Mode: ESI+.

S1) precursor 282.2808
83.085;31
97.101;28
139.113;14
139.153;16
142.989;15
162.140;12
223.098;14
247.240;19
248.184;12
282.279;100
Not annotated. Retention 12.6 min.

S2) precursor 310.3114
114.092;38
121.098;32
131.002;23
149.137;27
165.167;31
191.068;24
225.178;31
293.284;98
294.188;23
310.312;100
Ion formula probably C20H40NO+. This scan alone may not settle the call. Much of the strong signal is not assigned to this ion. Retention 12.6 min.

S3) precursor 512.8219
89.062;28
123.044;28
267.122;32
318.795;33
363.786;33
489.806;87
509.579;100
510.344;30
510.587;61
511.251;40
Unassigned. Retention 12.6 min.

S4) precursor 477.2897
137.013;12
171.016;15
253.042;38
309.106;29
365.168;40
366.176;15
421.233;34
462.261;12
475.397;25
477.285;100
No confident match or formula. Retention 12.7 min.

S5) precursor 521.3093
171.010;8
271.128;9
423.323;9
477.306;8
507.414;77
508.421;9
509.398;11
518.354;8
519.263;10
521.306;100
No annotation. Retention 12.7 min.

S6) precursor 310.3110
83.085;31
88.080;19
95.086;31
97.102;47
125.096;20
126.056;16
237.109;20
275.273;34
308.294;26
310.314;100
Ion formula probably C20H40NO+. Retention 12.7 min.

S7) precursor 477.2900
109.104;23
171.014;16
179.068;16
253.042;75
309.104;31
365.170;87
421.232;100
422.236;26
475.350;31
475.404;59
Precursor loses C4H8 to 421.232. Retention 12.7 min.

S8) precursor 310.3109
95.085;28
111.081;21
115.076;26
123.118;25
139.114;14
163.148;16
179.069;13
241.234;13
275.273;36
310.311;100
Unknown. Retention 12.7 min.

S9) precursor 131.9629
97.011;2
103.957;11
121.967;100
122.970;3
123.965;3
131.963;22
Reads as inorganic or metal-containing ion. Retention 12.7 min.

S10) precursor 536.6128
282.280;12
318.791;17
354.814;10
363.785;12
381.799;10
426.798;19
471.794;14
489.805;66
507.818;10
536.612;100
Reads as inorganic or metal-containing ion. Retention 12.8 min.

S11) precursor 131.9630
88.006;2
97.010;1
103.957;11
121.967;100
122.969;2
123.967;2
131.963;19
Reads as inorganic or metal-containing ion. Retention 12.8 min.

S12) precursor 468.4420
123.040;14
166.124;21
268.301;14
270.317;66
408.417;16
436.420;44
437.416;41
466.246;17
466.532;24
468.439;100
Precursor loses CH4O to 436.420. Retention 12.8 min.

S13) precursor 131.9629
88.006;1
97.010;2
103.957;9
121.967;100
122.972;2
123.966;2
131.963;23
Reads as inorganic or metal-containing ion. Retention 12.8 min.

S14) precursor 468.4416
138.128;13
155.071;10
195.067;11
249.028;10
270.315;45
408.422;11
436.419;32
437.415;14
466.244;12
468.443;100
Ion formula probably C29H58NO3+. This scan alone may not settle the call. Retention 12.8 min.

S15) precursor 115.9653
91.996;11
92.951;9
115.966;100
Reads as inorganic or metal-containing ion. This scan alone may not settle the call. Retention 12.8 min.

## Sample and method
Instrument: maXis 4G
Run type: blank
Data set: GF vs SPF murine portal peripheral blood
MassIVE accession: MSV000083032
